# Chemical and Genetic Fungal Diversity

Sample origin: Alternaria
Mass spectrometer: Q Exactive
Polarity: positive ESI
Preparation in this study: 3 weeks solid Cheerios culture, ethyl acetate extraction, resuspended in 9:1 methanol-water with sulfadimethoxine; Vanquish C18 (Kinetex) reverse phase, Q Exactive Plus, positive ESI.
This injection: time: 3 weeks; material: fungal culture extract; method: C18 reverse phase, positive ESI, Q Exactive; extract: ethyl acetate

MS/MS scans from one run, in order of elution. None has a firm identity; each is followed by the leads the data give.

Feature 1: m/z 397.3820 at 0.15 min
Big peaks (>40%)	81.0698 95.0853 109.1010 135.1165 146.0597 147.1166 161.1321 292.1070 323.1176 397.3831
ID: Fragments with one fitting formula: 161.1321 C12H17+, 147.1166 C11H15+, 135.1165 C10H15+, 109.1010 C8H13+, 95.0853 C7H11+.

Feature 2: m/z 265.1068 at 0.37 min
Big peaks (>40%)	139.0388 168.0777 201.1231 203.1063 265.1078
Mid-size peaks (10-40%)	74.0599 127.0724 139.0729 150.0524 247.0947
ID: Fragment formulas: 203.1063 C13H15O2+, 139.0388 C7H7O3+. Ion formula probably C14H17O5+.

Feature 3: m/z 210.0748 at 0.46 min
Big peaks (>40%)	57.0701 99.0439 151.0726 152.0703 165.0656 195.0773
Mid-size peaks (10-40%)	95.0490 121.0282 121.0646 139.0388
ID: Fragments with one fitting formula: 152.0703 C8H10NO2+, 139.0388 C7H7O3+, 121.0646 C8H9O+, 99.0439 C5H7O2+, 57.0701 C4H9+.

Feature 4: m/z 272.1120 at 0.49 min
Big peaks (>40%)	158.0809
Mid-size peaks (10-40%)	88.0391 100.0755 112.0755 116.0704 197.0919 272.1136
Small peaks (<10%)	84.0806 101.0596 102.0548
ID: Assigned ions: 158.0809 C7H12NO3+, 112.0755 C6H10NO+, 100.0755 C5H10NO+, 88.0391 C3H6NO2+. Ion formula probably C12H18NO6+.

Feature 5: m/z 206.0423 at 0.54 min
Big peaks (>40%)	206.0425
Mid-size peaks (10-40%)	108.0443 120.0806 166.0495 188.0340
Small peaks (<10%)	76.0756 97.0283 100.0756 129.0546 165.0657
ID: Fragments with one fitting formula: 129.0546 C6H9O3+, 108.0443 C6H6NO+, 97.0283 C5H5O2+.

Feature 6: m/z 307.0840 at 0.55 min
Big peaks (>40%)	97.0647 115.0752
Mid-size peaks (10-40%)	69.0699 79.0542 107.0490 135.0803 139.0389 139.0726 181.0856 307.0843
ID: Fragments with one fitting formula: 135.0803 C9H11O+, 115.0752 C6H11O2+, 97.0647 C6H9O+, 79.0542 C6H7+, 69.0699 C5H9+. Tentative formulas, best first: C12H19O7S+ (score 0.45, explains 82%).

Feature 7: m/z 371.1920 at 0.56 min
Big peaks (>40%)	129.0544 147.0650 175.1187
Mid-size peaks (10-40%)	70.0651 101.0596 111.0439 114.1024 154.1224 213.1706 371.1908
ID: Assigned ions: 175.1187 C6H15N4O2+, 147.0650 C6H11O4+, 129.0544 C6H9O3+, 70.0651 C4H8N+. C16H27N4O6+; most likely C16H26N4O6 as [M+H]+. No structure assigned.

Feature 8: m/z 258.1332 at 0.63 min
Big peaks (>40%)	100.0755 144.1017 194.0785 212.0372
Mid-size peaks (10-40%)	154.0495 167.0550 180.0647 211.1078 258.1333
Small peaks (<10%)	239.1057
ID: Ion formula C12H20NO5+; adduct and structure open. This scan alone may not settle the call.

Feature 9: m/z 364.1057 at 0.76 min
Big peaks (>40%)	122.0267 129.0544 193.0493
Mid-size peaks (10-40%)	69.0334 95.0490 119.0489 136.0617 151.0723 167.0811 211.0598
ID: Fragments with one fitting formula: 167.0811 C8H11N2O2+, 136.0617 C5H6N5+, 129.0544 C6H9O3+, 95.0490 C6H7O+, 69.0334 C4H5O+. Commonly read as 136.0617 (protonated adenine), though other structures fit.

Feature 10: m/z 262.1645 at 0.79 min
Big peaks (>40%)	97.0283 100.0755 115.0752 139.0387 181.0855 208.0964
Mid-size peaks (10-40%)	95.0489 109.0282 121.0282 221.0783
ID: Ion formula probably C12H24NO5+. Another ion of the same compound would help confirm this.

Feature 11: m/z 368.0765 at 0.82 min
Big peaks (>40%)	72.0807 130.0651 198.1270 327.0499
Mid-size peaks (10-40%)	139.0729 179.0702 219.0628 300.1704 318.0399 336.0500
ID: Precursor loses CH4O to 336.0500. Fragments with one fitting formula: 130.0651 C9H8N+, 72.0807 C4H10N+. Commonly read as 130.0651 (indole methylene), though other structures fit. Tentative formulas, best first: C14H19NNaO7S+ (score 0.26, explains 84%).

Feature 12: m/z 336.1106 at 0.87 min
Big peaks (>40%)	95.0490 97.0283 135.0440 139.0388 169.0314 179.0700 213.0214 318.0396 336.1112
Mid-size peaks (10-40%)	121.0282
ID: Likely calcium adduct ion: CaC15H22NO5+.

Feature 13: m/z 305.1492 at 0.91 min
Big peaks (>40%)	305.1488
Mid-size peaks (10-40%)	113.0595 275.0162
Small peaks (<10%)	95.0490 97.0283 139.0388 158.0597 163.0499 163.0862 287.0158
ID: Assigned ions: 163.0862 C9H11N2O+, 158.0597 C10H8NO+, 139.0388 C7H7O3+, 113.0595 C6H9O2+, 97.0283 C5H5O2+, 95.0490 C6H7O+. Ion formula probably C16H21N2O4+.

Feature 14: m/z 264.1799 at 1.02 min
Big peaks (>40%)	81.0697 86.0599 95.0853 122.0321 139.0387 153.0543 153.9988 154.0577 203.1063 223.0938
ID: Ion formula probably C12H26NO5+. Another ion of the same compound would help confirm this.

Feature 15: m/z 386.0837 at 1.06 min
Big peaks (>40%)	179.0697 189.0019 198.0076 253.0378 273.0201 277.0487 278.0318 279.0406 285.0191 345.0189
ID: No annotation.

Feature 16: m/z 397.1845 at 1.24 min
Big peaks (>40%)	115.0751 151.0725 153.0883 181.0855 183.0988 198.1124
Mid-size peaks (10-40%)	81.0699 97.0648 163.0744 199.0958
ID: Fragments with one fitting formula: 115.0751 C6H11O2+, 97.0648 C6H9O+, 81.0699 C6H9+.

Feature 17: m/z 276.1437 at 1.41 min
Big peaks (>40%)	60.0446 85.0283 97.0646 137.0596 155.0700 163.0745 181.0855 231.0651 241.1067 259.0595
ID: Precursor loses H2O + NH3 to 241.1067. Ion formula C12H22NO6+; adduct and structure open. This scan alone may not settle the call.

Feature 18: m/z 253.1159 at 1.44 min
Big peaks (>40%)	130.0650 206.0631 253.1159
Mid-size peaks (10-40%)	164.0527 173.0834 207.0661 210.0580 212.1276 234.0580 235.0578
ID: No confident match or formula.

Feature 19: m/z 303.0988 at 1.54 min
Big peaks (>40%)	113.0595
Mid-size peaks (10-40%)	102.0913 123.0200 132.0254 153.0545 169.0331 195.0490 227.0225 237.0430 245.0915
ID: Ion formula probably C14H20ClO5+.
Possible structures for C14H19ClO5 [M+H]+ (probability): 0.38 C=C(C)C(=O)OCCOC(=O)C1CCCCC1C(=O)Cl | 0.62 other

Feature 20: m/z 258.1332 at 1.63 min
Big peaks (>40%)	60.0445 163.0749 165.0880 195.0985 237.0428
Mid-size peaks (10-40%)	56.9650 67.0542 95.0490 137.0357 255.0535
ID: Ion formula C12H20NO5+; adduct and structure open. Much of the strong signal is not assigned to this ion.

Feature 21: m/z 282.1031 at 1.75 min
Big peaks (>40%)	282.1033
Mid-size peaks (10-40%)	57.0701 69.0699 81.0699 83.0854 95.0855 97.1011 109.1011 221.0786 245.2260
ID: Fragments with one fitting formula: 81.0699 C6H9+, 69.0699 C5H9+, 57.0701 C4H9+. Tentative formulas, best first: C18H17ClN+ (score 0.41, explains 72%).

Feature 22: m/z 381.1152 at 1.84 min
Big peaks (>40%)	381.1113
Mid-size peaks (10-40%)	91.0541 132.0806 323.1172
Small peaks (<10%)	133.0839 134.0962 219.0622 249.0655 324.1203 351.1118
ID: Precursor loses C6H10O5 to 219.0622. Fragments with one fitting formula: 134.0962 C9H12N+, 132.0806 C9H10N+, 91.0541 C7H7+. Commonly read as 91.0541 (benzyl or tropylium), though other structures fit.

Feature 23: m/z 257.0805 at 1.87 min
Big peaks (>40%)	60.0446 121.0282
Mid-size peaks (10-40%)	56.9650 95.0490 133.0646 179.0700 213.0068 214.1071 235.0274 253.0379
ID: Fragment formulas: 133.0646 C9H9O+, 121.0282 C7H5O2+, 95.0490 C6H7O+. C15H13O4+; most likely C15H12O4 as [M+H]+. No structure assigned. Much of the strong signal is not assigned to this ion.

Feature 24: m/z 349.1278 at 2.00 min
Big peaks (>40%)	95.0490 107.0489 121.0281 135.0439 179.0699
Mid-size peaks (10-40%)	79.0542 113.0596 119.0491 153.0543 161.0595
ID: Fragments: 135.0439 C8H7O2+, 121.0281 C7H5O2+, 107.0489 C7H7O+, 95.0490 C6H7O+. Ion formula probably C18H21O7+.

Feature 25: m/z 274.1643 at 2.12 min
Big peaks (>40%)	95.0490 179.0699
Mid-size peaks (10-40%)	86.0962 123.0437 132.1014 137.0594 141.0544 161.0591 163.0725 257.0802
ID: Assigned ions: 179.0699 C10H11O3+, 161.0591 C10H9O2+, 141.0544 C7H9O3+, 137.0594 C8H9O2+, 123.0437 C7H7O2+, 95.0490 C6H7O+. Ion formula probably C13H24NO5+.

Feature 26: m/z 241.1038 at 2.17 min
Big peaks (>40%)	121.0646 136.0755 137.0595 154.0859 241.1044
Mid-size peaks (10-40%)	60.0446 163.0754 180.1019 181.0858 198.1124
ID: Fragments with one fitting formula: 136.0755 C8H10NO+, 60.0446 C2H6NO+. Commonly read as 136.0755 (tyrosine immonium), though other structures fit.

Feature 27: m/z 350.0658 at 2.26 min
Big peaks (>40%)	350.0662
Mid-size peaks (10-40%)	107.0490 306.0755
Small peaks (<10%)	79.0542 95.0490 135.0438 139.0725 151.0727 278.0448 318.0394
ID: Precursor loses CH4O to 318.0394, CO2 to 306.0755. Fragments with one fitting formula: 107.0490 C7H7O+, 95.0490 C6H7O+, 79.0542 C6H7+.

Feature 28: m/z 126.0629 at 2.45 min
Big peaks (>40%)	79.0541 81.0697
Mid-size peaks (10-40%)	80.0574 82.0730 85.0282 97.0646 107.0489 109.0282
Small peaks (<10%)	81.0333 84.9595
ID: C7H9O2+; most likely C7H8O2 as [M+H]+. No structure assigned. The selected precursor is its M+1 isotope peak.

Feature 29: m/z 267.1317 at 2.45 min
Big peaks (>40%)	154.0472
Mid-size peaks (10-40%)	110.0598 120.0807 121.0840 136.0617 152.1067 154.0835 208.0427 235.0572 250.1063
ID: Precursor loses NH3 to 250.1063. Fragments with one fitting formula: 152.1067 C9H14NO+, 136.0617 C5H6N5+, 110.0598 C6H8NO+. Commonly read as 136.0617 (protonated adenine), though other structures fit.

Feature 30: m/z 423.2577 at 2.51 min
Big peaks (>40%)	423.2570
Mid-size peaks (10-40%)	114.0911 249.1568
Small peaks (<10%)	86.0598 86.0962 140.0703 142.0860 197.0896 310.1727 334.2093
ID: Fragments: 310.1727 C13H25N3NaO4+, 249.1568 C12H22N2NaO2+, 197.0896 C7H14N2NaO3+, 142.0860 C7H12NO2+, 114.0911 C6H12NO+, 86.0962 C5H12N+. C19H36N4NaO5+; most likely C19H36N4O5 as [M+Na]+. No structure assigned.

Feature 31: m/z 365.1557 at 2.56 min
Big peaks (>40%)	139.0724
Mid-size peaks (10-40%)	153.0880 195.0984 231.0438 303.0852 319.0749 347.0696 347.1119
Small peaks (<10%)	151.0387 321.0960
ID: Ion formula probably C15H21N6O5+.

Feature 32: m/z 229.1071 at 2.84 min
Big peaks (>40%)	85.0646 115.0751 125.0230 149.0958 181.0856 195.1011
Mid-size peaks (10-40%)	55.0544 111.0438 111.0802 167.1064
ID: Fragments with one fitting formula: 149.0958 C10H13O+, 125.0230 C6H5O3+, 115.0751 C6H11O2+, 85.0646 C5H9O+, 55.0544 C4H7+.

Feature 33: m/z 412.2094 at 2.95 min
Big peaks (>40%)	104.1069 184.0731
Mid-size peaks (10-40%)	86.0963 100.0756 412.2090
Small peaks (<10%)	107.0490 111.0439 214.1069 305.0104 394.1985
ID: Main product ions: 184.0731 C5H15NO4P+, 104.1069 C5H14NO+, 100.0756 C5H10NO+, 86.0963 C5H12N+. A weak lead: LPC 9:1;O, C17H34NO8P, [M+H]+.

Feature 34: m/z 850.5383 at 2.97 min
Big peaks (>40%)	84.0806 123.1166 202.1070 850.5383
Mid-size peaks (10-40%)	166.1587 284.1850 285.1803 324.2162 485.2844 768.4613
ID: Fragments with one fitting formula: 166.1587 C11H20N+, 123.1166 C9H15+, 84.0806 C5H10N+. Commonly read as 84.0806 (lysine or pipecolate immonium), though other structures fit.
